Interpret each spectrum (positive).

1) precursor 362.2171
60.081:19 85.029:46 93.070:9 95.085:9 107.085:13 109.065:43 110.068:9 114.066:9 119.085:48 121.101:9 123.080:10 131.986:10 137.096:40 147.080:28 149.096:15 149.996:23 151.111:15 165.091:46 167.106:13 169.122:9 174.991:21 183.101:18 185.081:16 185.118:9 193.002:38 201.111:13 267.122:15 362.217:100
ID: Ion formula probably C17H32NO7+. Another ion of the same compound would help confirm this. Confidence 0.74. Eluted at 2.0 min.
Assigned peaks: 362.217 precursor; 267.122 C14H19O5+; 201.111 C10H17O4+; 185.118 C10H17O3+; 185.081 C9H13O4+; 183.101 C10H15O3+; 169.122 C10H17O2+; 167.106 C10H15O2+; 165.091 C10H13O2+; 151.111 C10H15O+; 149.096 C10H13O+; 147.080 C10H11O+; 137.096 C9H13O+; 123.080 C8H11O+; 121.101 C9H13+; 119.085 C9H11+; 109.065 C7H9O+; 107.085 C8H11+; 95.085 C7H11+; 93.070 C7H9+; 85.029 C4H5O2+; 60.081 C3H10N+

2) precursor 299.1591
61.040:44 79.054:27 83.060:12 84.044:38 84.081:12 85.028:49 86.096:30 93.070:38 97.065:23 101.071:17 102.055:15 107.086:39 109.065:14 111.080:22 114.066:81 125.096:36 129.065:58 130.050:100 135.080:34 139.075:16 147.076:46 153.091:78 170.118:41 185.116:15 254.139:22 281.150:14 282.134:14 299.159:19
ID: Ion C14H23N2O5+, likely [M+H]+ of C14H22N2O5; structure open. Confidence 0.80. Eluted at 2.0 min.
Assigned peaks: 299.159 precursor; 282.134 C14H20NO5+; 281.150 C14H21N2O4+; 254.139 C13H20NO4+; 185.116 C10H17O3+; 170.118 C9H16NO2+; 153.091 C9H13O2+; 147.076 C5H11N2O3+; 139.075 C8H11O2+; 135.080 C9H11O+; 130.050 C5H8NO3+; 129.065 C5H9N2O2+; 125.096 C8H13O+; 111.080 C7H11O+; 109.065 C7H9O+; 107.086 C8H11+; 102.055 C4H8NO2+; 101.071 C4H9N2O+; 97.065 C6H9O+; 93.070 C7H9+; 86.096 C5H12N+; 85.028 C4H5O2+; 84.081 C5H10N+; 84.044 C4H6NO+; 83.060 C4H7N2+; 79.054 C6H7+

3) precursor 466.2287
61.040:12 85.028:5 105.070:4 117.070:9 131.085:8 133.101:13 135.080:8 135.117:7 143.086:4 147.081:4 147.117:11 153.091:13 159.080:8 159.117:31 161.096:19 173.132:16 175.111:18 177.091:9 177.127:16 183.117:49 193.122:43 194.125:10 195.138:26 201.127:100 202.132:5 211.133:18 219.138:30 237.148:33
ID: Ranked ion formulas (unconfirmed): C20H36NO11+, score 0.64. The first would be C20H32O11 as [M+NH4]+. Assuming C20H36NO11+: fragment formulas: 237.148 C14H21O3+, 219.138 C14H19O2+, 211.133 C12H19O3+, 201.127 C14H17O+, 195.138 C12H19O2+, 193.122 C12H17O2+, 183.117 C14H15+, 177.127 C12H17O+, 177.091 C11H13O2+, 175.111 C12H15O+, 173.132 C13H17+, 161.096 C11H13O+, 159.117 C12H15+, 159.080 C11H11O+, 153.091 C9H13O2+, 147.117 C11H15+, 147.081 C10H11O+, 143.086 C11H11+, 135.117 C10H15+, 135.080 C9H11O+, 133.101 C10H13+, 131.085 C10H11+, 117.070 C9H9+, 85.028 C4H5O2+. Eluted at 2.0 min.

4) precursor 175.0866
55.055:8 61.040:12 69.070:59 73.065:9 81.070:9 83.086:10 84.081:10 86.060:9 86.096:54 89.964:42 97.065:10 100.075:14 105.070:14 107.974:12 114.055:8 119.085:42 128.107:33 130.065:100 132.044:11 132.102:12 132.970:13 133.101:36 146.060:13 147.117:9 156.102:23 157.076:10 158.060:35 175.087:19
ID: Composition C10H11N2O+; not identified further. Eluted at 2.0 min.

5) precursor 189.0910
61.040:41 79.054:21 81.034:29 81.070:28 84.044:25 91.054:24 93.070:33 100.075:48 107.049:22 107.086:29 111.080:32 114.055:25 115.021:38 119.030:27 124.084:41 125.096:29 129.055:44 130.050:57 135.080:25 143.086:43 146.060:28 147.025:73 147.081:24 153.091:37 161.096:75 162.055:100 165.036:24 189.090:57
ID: Composition C12H13O2+; not identified further. This scan alone may not settle the call. Eluted at 2.0 min.

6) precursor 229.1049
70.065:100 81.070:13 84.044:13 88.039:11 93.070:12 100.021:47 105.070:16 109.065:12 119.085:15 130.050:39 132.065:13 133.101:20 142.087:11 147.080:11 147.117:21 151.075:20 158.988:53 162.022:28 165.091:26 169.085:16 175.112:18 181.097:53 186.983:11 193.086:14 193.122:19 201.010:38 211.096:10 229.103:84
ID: Neutral losses: H2O to 211.096. Small ions: 119.085 C9H11+, 105.070 C8H9+, 93.070 C7H9+, 84.044 C4H6NO+, 70.065 C4H8N+. Possible markers: 70.065 (proline immonium). Eluted at 2.0 min.

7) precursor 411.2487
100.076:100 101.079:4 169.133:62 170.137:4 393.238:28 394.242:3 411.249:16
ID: Ion formula probably C21H35N2O6+. Confidence 0.53. Eluted at 2.0 min.
Assigned peaks: 411.249 precursor; 393.238 C21H33N2O5+; 169.133 C9H17N2O+; 100.076 C5H10NO+

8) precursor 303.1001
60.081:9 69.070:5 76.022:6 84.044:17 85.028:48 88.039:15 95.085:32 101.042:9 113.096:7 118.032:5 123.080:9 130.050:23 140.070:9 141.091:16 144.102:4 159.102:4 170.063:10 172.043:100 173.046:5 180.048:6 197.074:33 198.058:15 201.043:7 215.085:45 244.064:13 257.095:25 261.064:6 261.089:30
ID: Ion C12H19N2O5S+, likely [M+H]+ of C12H18N2O5S; structure open. Confidence 0.88. Eluted at 2.0 min.
Assigned peaks: 261.089 C10H17N2O4S+; 257.095 C11H17N2O3S+; 244.064 C10H14NO4S+; 215.085 C9H15N2O2S+; 198.058 C9H12NO2S+; 197.074 C9H13N2OS+; 180.048 C9H10NOS+; 172.043 C7H10NO2S+; 170.063 C8H12NOS+; 159.102 C8H15O3+; 144.102 C7H14NO2+; 141.091 C8H13O2+; 140.070 C7H10NO2+; 130.050 C5H8NO3+; 123.080 C8H11O+; 118.032 C4H8NOS+; 113.096 C7H13O+; 101.042 C5H9S+; 95.085 C7H11+; 88.039 C3H6NO2+; 85.028 C4H5O2+; 84.044 C4H6NO+; 76.022 C2H6NS+; 69.070 C5H9+; 60.081 C3H10N+

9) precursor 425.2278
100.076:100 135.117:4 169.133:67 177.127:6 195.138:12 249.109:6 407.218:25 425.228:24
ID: Ranked ion formulas (unconfirmed): C21H33N2O7+, score 0.84. The first would be C21H32N2O7 as [M+H]+. Assuming C21H33N2O7+: peaks explained: 407.218 C21H31N2O6+, 249.109 C9H17N2O6+, 195.138 C12H19O2+, 177.127 C12H17O+, 169.133 C9H17N2O+, 135.117 C10H15+, 100.076 C5H10NO+. Neutral losses: H2O to 407.218. Eluted at 2.0 min.

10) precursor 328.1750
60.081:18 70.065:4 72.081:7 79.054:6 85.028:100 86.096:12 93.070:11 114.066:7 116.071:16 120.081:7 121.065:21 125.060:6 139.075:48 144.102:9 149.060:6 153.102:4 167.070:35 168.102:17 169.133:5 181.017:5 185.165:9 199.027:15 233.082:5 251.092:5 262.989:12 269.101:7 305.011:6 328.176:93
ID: Ion C16H26NO6+, likely [M+H]+ of C16H25NO6; structure open. Class: Fatty Acyls. Confidence 0.94. Eluted at 2.1 min.
Assigned peaks: 328.176 precursor; 269.101 C13H17O6+; 251.092 C13H15O5+; 233.082 C13H13O4+; 168.102 C9H14NO2+; 167.070 C9H11O3+; 149.060 C9H9O2+; 144.102 C7H14NO2+; 139.075 C8H11O2+; 125.060 C7H9O2+; 121.065 C8H9O+; 120.081 C8H10N+; 116.071 C5H10NO2+; 93.070 C7H9+; 86.096 C5H12N+; 85.028 C4H5O2+; 79.054 C6H7+; 72.081 C4H10N+; 70.065 C4H8N+; 60.081 C3H10N+

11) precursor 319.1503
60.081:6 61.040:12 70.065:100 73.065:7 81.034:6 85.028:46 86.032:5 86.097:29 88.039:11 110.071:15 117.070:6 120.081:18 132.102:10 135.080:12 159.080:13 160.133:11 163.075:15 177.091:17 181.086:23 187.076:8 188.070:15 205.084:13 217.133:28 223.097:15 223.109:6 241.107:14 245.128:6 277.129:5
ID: Ion formula probably C13H23N2O7+. This spectrum alone may not be enough to confirm it. Confidence 0.72. Eluted at 2.1 min.
Assigned peaks: 277.129 C12H21O7+; 241.107 C12H17O5+; 223.109 C11H15N2O3+; 223.097 C12H15O4+; 188.070 C11H10NO2+; 187.076 C12H11O2+; 181.086 C10H13O3+; 177.091 C11H13O2+; 163.075 C10H11O2+; 160.133 C8H18NO2+; 159.080 C11H11O+; 135.080 C9H11O+; 132.102 C6H14NO2+; 120.081 C8H10N+; 117.070 C9H9+; 88.039 C3H6NO2+; 86.097 C5H12N+; 85.028 C4H5O2+; 81.034 C5H5O+; 73.065 C4H9O+; 70.065 C4H8N+; 60.081 C3H10N+

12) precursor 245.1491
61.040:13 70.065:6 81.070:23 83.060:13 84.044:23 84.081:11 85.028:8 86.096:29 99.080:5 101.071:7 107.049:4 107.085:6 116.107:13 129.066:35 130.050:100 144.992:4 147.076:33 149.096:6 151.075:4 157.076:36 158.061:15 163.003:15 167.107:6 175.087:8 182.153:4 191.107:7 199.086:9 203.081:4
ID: Tentatively isocaproylglutamine, CC(C)CCC(=O)NC(CCC(N)=O)C(=O)O (C11H20N2O4, [M+H]+). Confidence 0.62. Eluted at 2.1 min.
Structure candidates for C11H20N2O4 [M+H]+, most likely first: 0.62 isocaproylglutamine, CC(C)CCC(=O)NC(CCC(N)=O)C(=O)O; 0.17 hexanoylglutamine, CCCCCC(=O)NC(CCC(N)=O)C(=O)O; 0.21 not listed
Assigned peaks: 175.087 C10H11N2O+; 167.107 C10H15O2+; 157.076 C10H9N2+; 151.075 C9H11O2+; 149.096 C10H13O+; 147.076 C5H11N2O3+; 130.050 C5H8NO3+; 129.066 C5H9N2O2+; 116.107 C6H14NO+; 107.085 C8H11+; 107.049 C7H7O+; 101.071 C4H9N2O+; 99.080 C6H11O+; 86.096 C5H12N+; 85.028 C4H5O2+; 84.081 C5H10N+; 84.044 C4H6NO+; 83.060 C4H7N2+; 81.070 C6H9+; 70.065 C4H8N+

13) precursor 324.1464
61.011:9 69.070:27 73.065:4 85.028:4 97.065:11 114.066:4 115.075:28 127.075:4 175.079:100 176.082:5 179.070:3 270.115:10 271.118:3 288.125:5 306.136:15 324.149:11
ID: Ranked ion formulas (unconfirmed): C13H26NO6S+, score 0.44. Neutral losses: H2O to 306.136. Small ions: 115.075 C6H11O2+, 97.065 C6H9O+, 69.070 C5H9+. Eluted at 2.1 min.

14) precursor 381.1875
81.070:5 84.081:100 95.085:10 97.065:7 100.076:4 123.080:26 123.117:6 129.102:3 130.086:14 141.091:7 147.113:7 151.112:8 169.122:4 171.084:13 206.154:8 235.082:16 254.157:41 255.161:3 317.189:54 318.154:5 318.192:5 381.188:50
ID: Ranked ion formulas (unconfirmed): C16H33N2O4S2+, score 0.39. Small ions: 147.113 C6H15N2O2+, 130.086 C6H12NO2+, 123.117 C9H15+, 123.080 C8H11O+, 97.065 C6H9O+, 95.085 C7H11+, 84.081 C5H10N+, 81.070 C6H9+. Possible markers: 84.081 (lysine or pipecolate immonium). Eluted at 2.1 min.

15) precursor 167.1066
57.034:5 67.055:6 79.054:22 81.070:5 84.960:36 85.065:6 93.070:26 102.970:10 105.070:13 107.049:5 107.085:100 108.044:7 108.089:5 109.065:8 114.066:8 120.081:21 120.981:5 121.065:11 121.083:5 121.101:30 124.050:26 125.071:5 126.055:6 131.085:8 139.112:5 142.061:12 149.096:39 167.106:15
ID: Neutral losses: H2O to 149.096, CH2O2 to 121.101, C2H6O to 121.065, C2H4O2 to 107.085. Small ions: 149.096 C10H13O+, 124.050 C5H6N3O+, 121.101 C9H13+, 121.065 C8H9O+, 120.081 C8H10N+, 114.066 C4H8N3O+, 109.065 C7H9O+, 108.044 C6H6NO+, 107.085 C8H11+, 105.070 C8H9+, 93.070 C7H9+, 85.065 C5H9O+, 81.070 C6H9+, 79.054 C6H7+, 67.055 C5H7+, 57.034 C3H5O+. Possible markers: 120.081 (phenylalanine immonium). Eluted at 2.1 min.

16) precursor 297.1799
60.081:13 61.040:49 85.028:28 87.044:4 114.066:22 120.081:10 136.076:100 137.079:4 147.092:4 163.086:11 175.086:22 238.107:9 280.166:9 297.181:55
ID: Ranked ion formulas (unconfirmed): C15H25N2O4+, score 0.08. Small ions: 136.076 C8H10NO+, 120.081 C8H10N+, 85.028 C4H5O2+, 60.081 C3H10N+. Possible markers: 136.076 (tyrosine immonium), 85.028 (the acylcarnitine marker). Eluted at 2.1 min.

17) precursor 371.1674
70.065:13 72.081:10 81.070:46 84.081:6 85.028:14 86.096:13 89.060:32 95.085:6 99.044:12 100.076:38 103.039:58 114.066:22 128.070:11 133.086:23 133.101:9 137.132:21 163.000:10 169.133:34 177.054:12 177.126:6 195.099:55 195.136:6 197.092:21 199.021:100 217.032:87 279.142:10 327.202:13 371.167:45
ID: Small ions: 137.132 C10H17+, 133.101 C10H13+, 133.086 C6H13O3+, 103.039 C4H7O3+, 100.076 C5H10NO+, 95.085 C7H11+, 89.060 C4H9O2+, 86.096 C5H12N+, 85.028 C4H5O2+, 84.081 C5H10N+, 81.070 C6H9+, 72.081 C4H10N+, 70.065 C4H8N+. Possible markers: 133.086 (polyethylene glycol unit), 89.060 (polyethylene glycol unit). Eluted at 2.1 min.

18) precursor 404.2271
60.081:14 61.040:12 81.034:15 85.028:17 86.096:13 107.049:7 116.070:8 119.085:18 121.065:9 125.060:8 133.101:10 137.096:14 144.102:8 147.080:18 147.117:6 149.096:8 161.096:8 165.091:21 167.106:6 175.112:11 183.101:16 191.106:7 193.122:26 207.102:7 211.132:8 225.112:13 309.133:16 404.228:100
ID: Composition C19H34NO8+; not identified further. This scan alone may not settle the call. Confidence 0.95. Eluted at 2.1 min.
Assigned peaks: 404.228 precursor; 309.133 C16H21O6+; 225.112 C12H17O4+; 211.132 C12H19O3+; 207.102 C12H15O3+; 193.122 C12H17O2+; 191.106 C12H15O2+; 183.101 C10H15O3+; 175.112 C12H15O+; 167.106 C10H15O2+; 165.091 C10H13O2+; 161.096 C11H13O+; 149.096 C10H13O+; 147.117 C11H15+; 147.080 C10H11O+; 137.096 C9H13O+; 133.101 C10H13+; 125.060 C7H9O2+; 121.065 C8H9O+; 119.085 C9H11+; 107.049 C7H7O+; 85.028 C4H5O2+; 81.034 C5H5O+

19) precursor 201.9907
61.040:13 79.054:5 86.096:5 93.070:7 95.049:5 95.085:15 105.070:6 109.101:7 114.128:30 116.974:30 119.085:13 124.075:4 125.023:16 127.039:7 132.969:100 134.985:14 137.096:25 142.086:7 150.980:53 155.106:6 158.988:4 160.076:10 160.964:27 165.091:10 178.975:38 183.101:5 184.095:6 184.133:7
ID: Reads as inorganic or metal-containing ion. Confidence 0.80. Eluted at 2.1 min.

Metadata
Source: Homo sapiens
MS platform: Q Exactive
Clinical group: no diabetes, overweight
Method: C18 RP-UHPLC, positive mode, Q Exactive
Material: urine
Study: IIN - Seed Urine Data
